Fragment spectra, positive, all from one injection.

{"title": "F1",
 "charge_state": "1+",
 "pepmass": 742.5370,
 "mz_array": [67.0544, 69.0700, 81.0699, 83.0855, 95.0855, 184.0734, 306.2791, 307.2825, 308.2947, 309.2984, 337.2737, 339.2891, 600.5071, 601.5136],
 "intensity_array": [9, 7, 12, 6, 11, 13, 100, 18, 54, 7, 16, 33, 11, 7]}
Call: Best ion formula, uncertain: C41H77NO8P+. Confidence 0.81. RT 8.7 min.
Fragment ions: 339.2891 C21H39O3+ | 337.2737 C21H37O3+ | 308.2947 C20H38NO+ | 306.2791 C20H36NO+ | 184.0734 C5H15NO4P+ | 95.0855 C7H11+ | 83.0855 C6H11+ | 81.0699 C6H9+ | 69.0700 C5H9+ | 67.0544 C5H7+

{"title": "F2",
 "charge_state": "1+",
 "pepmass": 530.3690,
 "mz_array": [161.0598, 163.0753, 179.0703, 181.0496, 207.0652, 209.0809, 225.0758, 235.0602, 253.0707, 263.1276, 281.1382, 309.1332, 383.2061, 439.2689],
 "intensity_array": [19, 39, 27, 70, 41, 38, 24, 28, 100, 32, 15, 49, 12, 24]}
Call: Likely formula C28H48O8 ([M+NH4]+, ion C28H52NO8+). Confidence 0.87. RT 8.7 min.
Fragment ions: 281.1382 C15H21O5+ | 263.1276 C15H19O4+ | 253.0707 C12H13O6+ | 235.0602 C12H11O5+ | 225.0758 C11H13O5+ | 209.0809 C11H13O4+ | 207.0652 C11H11O4+ | 181.0496 C9H9O4+ | 179.0703 C10H11O3+ | 163.0753 C10H11O2+ | 161.0598 C10H9O2+

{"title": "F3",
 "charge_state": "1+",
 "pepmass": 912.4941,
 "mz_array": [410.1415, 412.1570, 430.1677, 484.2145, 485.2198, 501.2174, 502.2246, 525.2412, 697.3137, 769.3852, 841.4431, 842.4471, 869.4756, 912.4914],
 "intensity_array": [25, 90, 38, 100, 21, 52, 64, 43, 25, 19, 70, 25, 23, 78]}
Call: No confident match or formula. RT 8.8 min.

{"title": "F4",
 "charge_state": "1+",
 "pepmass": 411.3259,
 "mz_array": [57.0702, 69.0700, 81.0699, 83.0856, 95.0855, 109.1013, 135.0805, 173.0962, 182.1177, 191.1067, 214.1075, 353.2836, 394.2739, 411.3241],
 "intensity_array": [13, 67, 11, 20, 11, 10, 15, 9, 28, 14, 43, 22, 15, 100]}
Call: Likely formula C28H42O2 ([M+H]+, ion C28H43O2+). Likely class: Steroids and steroid derivatives. Confidence 0.79. RT 8.8 min.
Chance of each structure for C28H42O2 [M+H]+: cyathisterone, CC(C)C(C)C=CC(C)C1CCC2C3=CC(=O)C4CC(=O)CCC4(C)C3CCC21C 0.08 | CC(C)C(C)C=CC(C)C1CCC2C3=CC=C4CC(O)CCC4(C)C3C(=O)CC21C 0.04 | something else 0.88
Fragment ions: 411.3241 C28H43O2+ precursor | 353.2836 C25H37O+ | 191.1067 C12H15O2+ | 173.0962 C12H13O+ | 135.0805 C9H11O+ | 109.1013 C8H13+ | 95.0855 C7H11+ | 83.0856 C6H11+ | 81.0699 C6H9+ | 69.0700 C5H9+ | 57.0702 C4H9+

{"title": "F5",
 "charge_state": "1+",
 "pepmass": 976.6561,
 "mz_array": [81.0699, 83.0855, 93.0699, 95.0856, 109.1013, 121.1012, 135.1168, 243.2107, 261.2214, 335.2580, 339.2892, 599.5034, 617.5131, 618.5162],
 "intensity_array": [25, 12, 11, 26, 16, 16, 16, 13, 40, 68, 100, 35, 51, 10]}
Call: Small ions: 135.1168 C10H15+, 121.1012 C9H13+, 109.1013 C8H13+, 95.0856 C7H11+, 93.0699 C7H9+, 83.0855 C6H11+, 81.0699 C6H9+. RT 8.8 min.

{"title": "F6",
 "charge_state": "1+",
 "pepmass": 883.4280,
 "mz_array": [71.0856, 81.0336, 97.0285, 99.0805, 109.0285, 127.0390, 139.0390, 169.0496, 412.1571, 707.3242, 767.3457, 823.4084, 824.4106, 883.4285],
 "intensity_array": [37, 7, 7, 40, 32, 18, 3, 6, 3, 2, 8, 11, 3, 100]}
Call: Likely formula C42H68O18 ([M+Na]+, ion C42H68NaO18+). Confidence 0.79. RT 8.7 min.
Fragment ions: 883.4285 C42H68NaO18+ precursor | 823.4084 C40H64NaO16+ | 767.3457 C36H56NaO16+ | 707.3242 C34H52NaO14+ | 169.0496 C8H9O4+ | 139.0390 C7H7O3+ | 127.0390 C6H7O3+ | 109.0285 C6H5O2+ | 99.0805 C6H11O+ | 97.0285 C5H5O2+ | 81.0336 C5H5O+ | 71.0856 C5H11+

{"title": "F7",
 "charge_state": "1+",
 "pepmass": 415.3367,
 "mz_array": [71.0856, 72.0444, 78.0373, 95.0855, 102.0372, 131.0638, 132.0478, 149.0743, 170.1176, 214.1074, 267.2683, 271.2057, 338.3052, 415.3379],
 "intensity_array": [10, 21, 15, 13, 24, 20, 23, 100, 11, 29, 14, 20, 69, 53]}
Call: Best ion formula, uncertain: C23H47N2O2S+. Confidence 0.68. RT 8.7 min.
Chance of each structure for C23H46N2O2S [M+H]+: CCCCCCCCCCCCCCCCCC(=O)NCCC(=O)NCCS (in silico) 0.13 | something else 0.87
Fragment ions: 415.3379 C23H47N2O2S+ precursor | 338.3052 C21H40NO2+ | 267.2683 C18H35O+ | 170.1176 C9H16NO2+ | 149.0743 C5H13N2OS+ | 132.0478 C5H10NOS+ | 131.0638 C5H11N2S+ | 102.0372 C4H8NS+ | 95.0855 C7H11+ | 78.0373 C2H8NS+ | 72.0444 C3H6NO+ | 71.0856 C5H11+

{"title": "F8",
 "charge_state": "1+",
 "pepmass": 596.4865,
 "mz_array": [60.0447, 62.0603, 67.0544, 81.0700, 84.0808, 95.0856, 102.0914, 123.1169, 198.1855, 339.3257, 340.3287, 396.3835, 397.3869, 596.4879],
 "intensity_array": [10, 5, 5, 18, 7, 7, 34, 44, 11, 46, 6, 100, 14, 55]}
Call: Likely formula C35H65NO6 ([M+H]+, ion C35H66NO6+). Confidence 0.78. RT 8.8 min.
Chance of each structure for C35H65NO6 [M+H]+: CCCCCCCCCCCCCCCCCCCC(=O)OCCN1C(C)(C)CC(OC(=O)CCC(=O)O)CC1(C)C (in silico) 0.15 | something else 0.85
Fragment ions: 596.4879 C35H66NO6+ precursor | 396.3835 C25H50NO2+ | 339.3257 C22H43O2+ | 198.1855 C12H24NO+ | 123.1169 C9H15+ | 102.0914 C5H12NO+ | 95.0856 C7H11+ | 84.0808 C5H10N+ | 81.0700 C6H9+ | 67.0544 C5H7+ | 62.0603 C2H8NO+ | 60.0447 C2H6NO+

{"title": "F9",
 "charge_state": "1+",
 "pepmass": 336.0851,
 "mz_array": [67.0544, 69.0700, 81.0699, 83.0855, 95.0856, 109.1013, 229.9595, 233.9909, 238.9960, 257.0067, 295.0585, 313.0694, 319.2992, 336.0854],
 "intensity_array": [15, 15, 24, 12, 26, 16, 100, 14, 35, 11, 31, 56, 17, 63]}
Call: Small ions: 109.1013 C8H13+, 95.0856 C7H11+, 83.0855 C6H11+, 81.0699 C6H9+, 69.0700 C5H9+, 67.0544 C5H7+. RT 8.9 min.

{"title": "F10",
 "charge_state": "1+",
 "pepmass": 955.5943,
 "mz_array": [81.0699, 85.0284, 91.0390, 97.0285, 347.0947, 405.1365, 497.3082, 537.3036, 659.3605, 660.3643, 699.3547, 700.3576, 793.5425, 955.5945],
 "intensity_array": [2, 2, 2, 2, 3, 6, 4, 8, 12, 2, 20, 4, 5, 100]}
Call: Mass differences fit C6H10O5 to 793.5425. Small ions: 97.0285 C5H5O2+, 91.0390 C3H7O3+, 85.0284 C4H5O2+, 81.0699 C6H9+. RT 8.8 min.

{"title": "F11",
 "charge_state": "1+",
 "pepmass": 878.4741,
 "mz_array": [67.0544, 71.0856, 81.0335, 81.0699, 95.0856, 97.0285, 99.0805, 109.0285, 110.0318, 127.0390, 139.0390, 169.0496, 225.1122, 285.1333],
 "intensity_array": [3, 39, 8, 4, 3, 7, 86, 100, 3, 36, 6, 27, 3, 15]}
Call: Likely formula C42H68O18 ([M+NH4]+, ion C42H72NO18+). Confidence 0.83. RT 8.7 min.
Fragment ions: 285.1333 C14H21O6+ | 169.0496 C8H9O4+ | 139.0390 C7H7O3+ | 127.0390 C6H7O3+ | 109.0285 C6H5O2+ | 99.0805 C6H11O+ | 97.0285 C5H5O2+ | 81.0699 C6H9+ | 81.0335 C5H5O+ | 71.0856 C5H11+

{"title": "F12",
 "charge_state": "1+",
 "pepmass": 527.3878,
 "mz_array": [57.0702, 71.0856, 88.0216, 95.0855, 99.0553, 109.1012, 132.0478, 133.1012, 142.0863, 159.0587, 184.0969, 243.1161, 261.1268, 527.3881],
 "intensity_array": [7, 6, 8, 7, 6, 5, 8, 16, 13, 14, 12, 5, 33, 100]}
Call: Best ion formula, uncertain: C29H55N2O4S+. Confidence 0.59. RT 8.7 min.
Fragment ions: 527.3881 C29H55N2O4S+ precursor | 184.0969 C9H14NO3+ | 159.0587 C6H11N2OS+ | 142.0863 C7H12NO2+ | 133.1012 C10H13+ | 132.0478 C5H10NOS+ | 109.1012 C8H13+ | 99.0553 C4H7N2O+ | 95.0855 C7H11+ | 88.0216 C3H6NS+ | 71.0856 C5H11+ | 57.0702 C4H9+

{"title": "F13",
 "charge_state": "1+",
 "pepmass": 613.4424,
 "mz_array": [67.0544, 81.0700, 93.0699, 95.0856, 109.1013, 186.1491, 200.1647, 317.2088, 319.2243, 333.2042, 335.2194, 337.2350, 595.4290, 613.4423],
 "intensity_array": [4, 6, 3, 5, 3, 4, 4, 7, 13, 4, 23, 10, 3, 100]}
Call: Best ion formula, uncertain: C33H61N2O8+. A better scan would help confirm this. RT 8.7 min.

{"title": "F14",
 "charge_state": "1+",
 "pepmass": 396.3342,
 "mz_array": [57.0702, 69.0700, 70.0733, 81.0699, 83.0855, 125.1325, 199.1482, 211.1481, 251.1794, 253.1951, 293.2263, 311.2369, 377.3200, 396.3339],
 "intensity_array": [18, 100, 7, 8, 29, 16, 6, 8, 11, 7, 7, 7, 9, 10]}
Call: Small ions: 125.1325 C9H17+, 83.0855 C6H11+, 81.0699 C6H9+, 69.0700 C5H9+, 57.0702 C4H9+. RT 8.9 min.

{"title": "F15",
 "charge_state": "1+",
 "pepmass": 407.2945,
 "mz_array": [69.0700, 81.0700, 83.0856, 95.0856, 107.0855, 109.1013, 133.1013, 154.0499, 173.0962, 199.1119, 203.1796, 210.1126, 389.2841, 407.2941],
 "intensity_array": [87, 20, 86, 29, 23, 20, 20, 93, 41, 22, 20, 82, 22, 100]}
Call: Best ion formula, uncertain: C28H39O2+. A better scan would help confirm this. Confidence 0.86. RT 8.8 min.
Fragment ions: 407.2941 C28H39O2+ precursor | 389.2841 C28H37O+ | 203.1796 C15H23+ | 199.1119 C14H15O+ | 173.0962 C12H13O+ | 133.1013 C10H13+ | 109.1013 C8H13+ | 107.0855 C8H11+ | 95.0856 C7H11+ | 83.0856 C6H11+ | 81.0700 C6H9+ | 69.0700 C5H9+

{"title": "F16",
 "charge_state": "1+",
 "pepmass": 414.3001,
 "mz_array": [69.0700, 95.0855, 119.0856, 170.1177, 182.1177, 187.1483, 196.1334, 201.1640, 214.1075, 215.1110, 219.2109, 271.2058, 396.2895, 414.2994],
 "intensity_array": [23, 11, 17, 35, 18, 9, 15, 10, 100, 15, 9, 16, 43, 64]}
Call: Likely formula C26H39NO3 ([M+H]+, ion C26H40NO3+). Confidence 0.97. RT 8.9 min.
Chance of each structure for C26H39NO3 [M+H]+: CC=C(C)C1C=CC2CC(C)CC(C)C2C1C(O)=C1C(=O)C(C(C)CC)N(C)C1=O 0.28 | Trichobotrysin E, CC=C(C)C1C(C)=CC2CCCC(C)C2C1C(O)=C1C(=O)C(C(C)CC)N(C)C1=O 0.17 | something else 0.55
Fragment ions: 414.2994 C26H40NO3+ precursor | 396.2895 C26H38NO2+ | 271.2058 C19H27O+ | 219.2109 C16H27+ | 201.1640 C15H21+ | 196.1334 C11H18NO2+ | 187.1483 C14H19+ | 182.1177 C10H16NO2+ | 170.1177 C9H16NO2+ | 119.0856 C9H11+ | 95.0855 C7H11+ | 69.0700 C5H9+

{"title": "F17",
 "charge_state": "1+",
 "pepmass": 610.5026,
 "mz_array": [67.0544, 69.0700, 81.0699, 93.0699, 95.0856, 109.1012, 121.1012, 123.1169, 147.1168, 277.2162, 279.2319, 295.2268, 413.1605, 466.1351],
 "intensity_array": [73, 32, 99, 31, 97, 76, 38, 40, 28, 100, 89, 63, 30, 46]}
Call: Best ion formula, uncertain: C36H68NO6+. This ion alone may not settle the call. Confidence 0.61. RT 8.9 min.
Fragment ions: 295.2268 C18H31O3+ | 279.2319 C18H31O2+ | 277.2162 C18H29O2+ | 147.1168 C11H15+ | 123.1169 C9H15+ | 121.1012 C9H13+ | 109.1012 C8H13+ | 95.0856 C7H11+ | 93.0699 C7H9+ | 81.0699 C6H9+ | 69.0700 C5H9+ | 67.0544 C5H7+

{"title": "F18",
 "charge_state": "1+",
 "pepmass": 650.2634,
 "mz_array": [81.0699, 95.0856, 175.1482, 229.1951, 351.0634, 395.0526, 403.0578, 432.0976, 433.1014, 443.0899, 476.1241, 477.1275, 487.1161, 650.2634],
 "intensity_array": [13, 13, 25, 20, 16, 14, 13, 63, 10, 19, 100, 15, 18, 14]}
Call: Small ions: 95.0856 C7H11+, 81.0699 C6H9+. RT 8.8 min.

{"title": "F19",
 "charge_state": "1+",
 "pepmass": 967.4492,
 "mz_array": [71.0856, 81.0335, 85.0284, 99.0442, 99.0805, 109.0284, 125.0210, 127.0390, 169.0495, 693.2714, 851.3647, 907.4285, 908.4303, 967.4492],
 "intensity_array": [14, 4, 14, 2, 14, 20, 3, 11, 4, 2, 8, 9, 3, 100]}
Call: Best ion formula, uncertain: C46H72NaO20+. Confidence 0.56. RT 8.8 min.
Fragment ions: 967.4492 C46H72NaO20+ precursor | 907.4285 C44H68NaO18+ | 851.3647 C40H60NaO18+ | 693.2714 C32H46NaO15+ | 169.0495 C8H9O4+ | 127.0390 C6H7O3+ | 125.0210 C4H6NaO3+ | 109.0284 C6H5O2+ | 99.0805 C6H11O+ | 99.0442 C5H7O2+ | 85.0284 C4H5O2+ | 81.0335 C5H5O+ | 71.0856 C5H11+

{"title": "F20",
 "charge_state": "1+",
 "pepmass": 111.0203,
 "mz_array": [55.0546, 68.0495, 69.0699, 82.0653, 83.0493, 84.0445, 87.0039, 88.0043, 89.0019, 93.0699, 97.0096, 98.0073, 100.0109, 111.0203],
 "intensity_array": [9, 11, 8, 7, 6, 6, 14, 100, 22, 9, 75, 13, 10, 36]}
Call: Unknown. RT 8.8 min.

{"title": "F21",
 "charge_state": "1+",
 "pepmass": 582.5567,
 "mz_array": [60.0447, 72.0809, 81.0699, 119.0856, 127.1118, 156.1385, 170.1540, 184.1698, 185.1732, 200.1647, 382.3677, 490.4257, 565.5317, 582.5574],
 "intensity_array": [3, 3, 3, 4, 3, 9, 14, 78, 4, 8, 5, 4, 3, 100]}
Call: Best ion formula, uncertain: C35H72N3O3+. Confidence 0.73. RT 8.9 min.
Fragment ions: 582.5574 C35H72N3O3+ precursor | 382.3677 C24H48NO2+ | 200.1647 C11H22NO2+ | 184.1698 C11H22NO+ | 170.1540 C10H20NO+ | 156.1385 C9H18NO+ | 127.1118 C8H15O+ | 119.0856 C9H11+ | 81.0699 C6H9+ | 60.0447 C2H6NO+

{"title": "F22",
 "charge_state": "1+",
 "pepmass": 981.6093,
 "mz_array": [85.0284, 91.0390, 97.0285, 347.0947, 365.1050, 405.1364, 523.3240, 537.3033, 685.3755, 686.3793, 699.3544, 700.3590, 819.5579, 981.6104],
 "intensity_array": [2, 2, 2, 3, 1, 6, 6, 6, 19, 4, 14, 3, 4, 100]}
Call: Mass differences fit C6H10O5 to 819.5579. Small ions: 97.0285 C5H5O2+, 91.0390 C3H7O3+, 85.0284 C4H5O2+. RT 8.8 min.

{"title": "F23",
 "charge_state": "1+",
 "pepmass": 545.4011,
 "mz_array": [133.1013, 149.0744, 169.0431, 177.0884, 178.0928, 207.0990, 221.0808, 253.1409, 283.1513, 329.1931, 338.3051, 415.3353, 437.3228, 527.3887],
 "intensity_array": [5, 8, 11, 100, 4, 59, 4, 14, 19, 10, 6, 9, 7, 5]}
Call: Likely formula C29H56N2O5S ([M+H]+, ion C29H57N2O5S+). RT 8.9 min.

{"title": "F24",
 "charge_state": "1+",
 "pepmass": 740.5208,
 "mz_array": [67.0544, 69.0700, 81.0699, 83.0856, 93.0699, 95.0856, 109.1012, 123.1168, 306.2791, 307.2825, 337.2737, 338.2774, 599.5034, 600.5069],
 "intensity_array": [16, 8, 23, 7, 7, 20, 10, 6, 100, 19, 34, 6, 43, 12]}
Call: Probably PE 34:1, C39H76NO8P, as [M+Na]+. This ion alone may not settle the call. Confidence 0.77. RT 8.9 min.
Fragment ions: 337.2737 C21H37O3+ | 306.2791 C20H36NO+ | 123.1168 C9H15+ | 109.1012 C8H13+ | 95.0856 C7H11+ | 93.0699 C7H9+ | 83.0856 C6H11+ | 81.0699 C6H9+ | 69.0700 C5H9+ | 67.0544 C5H7+

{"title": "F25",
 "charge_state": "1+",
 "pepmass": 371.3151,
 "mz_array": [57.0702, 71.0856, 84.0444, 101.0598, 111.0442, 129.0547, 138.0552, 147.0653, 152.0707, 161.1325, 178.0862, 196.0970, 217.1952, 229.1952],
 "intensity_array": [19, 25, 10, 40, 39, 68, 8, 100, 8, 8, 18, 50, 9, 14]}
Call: [M+H]+ of C22H42O4, probably Di(2-ethylhexyl) adipate, CCCCC(CC)COC(=O)CCCCC(=O)OCC(CC)CCCC. Confidence 0.83. RT 8.9 min.
Chance of each structure for C22H42O4 [M+H]+: Di(2-ethylhexyl) adipate, CCCCC(CC)COC(=O)CCCCC(=O)OCC(CC)CCCC 0.83 | something else 0.17
Fragment ions: 161.1325 C12H17+ | 147.0653 C6H11O4+ | 129.0547 C6H9O3+ | 111.0442 C6H7O2+ | 101.0598 C5H9O2+ | 71.0856 C5H11+ | 57.0702 C4H9+ from *CCCC

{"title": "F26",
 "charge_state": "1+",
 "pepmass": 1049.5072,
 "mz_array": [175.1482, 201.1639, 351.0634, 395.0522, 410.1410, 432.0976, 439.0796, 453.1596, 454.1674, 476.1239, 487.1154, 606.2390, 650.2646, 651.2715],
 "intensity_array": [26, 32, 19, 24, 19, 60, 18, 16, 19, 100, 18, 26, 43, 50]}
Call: No confident match or formula. RT 8.7 min.

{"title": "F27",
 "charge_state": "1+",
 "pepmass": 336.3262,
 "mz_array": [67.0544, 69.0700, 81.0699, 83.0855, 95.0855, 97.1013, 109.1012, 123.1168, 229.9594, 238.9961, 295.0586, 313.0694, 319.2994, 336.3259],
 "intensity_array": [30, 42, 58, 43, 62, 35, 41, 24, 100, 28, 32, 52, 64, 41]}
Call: Composition C22H42NO+; not identified further. A better scan would help confirm this. Confidence 0.96. RT 8.8 min.
Fragment ions: 336.3259 C22H42NO+ precursor | 319.2994 C22H39O+ | 123.1168 C9H15+ | 109.1012 C8H13+ | 97.1013 C7H13+ | 95.0855 C7H11+ | 83.0855 C6H11+ | 81.0699 C6H9+ | 69.0700 C5H9+ | 67.0544 C5H7+

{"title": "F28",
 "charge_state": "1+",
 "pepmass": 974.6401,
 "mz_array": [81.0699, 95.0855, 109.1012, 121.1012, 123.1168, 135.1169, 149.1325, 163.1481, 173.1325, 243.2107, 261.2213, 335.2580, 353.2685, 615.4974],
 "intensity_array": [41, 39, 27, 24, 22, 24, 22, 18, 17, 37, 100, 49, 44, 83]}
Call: Small ions: 173.1325 C13H17+, 163.1481 C12H19+, 149.1325 C11H17+, 135.1169 C10H15+, 123.1168 C9H15+, 121.1012 C9H13+, 109.1012 C8H13+, 95.0855 C7H11+, 81.0699 C6H9+. RT 9.0 min.

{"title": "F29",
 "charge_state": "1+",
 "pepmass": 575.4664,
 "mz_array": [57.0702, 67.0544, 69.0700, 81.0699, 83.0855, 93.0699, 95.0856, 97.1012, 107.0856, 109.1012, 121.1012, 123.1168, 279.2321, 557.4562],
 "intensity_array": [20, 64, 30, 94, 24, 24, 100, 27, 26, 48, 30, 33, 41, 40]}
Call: Best ion formula, uncertain: C36H63O5+. Confidence 0.86. RT 8.7 min.
Fragment ions: 557.4562 C36H61O4+ | 279.2321 C18H31O2+ | 123.1168 C9H15+ | 121.1012 C9H13+ | 109.1012 C8H13+ | 107.0856 C8H11+ | 97.1012 C7H13+ | 95.0856 C7H11+ | 93.0699 C7H9+ | 83.0855 C6H11+ | 81.0699 C6H9+ | 69.0700 C5H9+ | 67.0544 C5H7+ | 57.0702 C4H9+

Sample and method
Source: Alternaria
Instrument: Q Exactive
Sample: method: C18 reverse phase, positive ESI, Q Exactive; time: 3 weeks; extract: ethyl acetate; material: fungal culture extract
Data set: Chemical and Genetic Fungal Diversity
Keywords: LCMS, ALTERNARIA
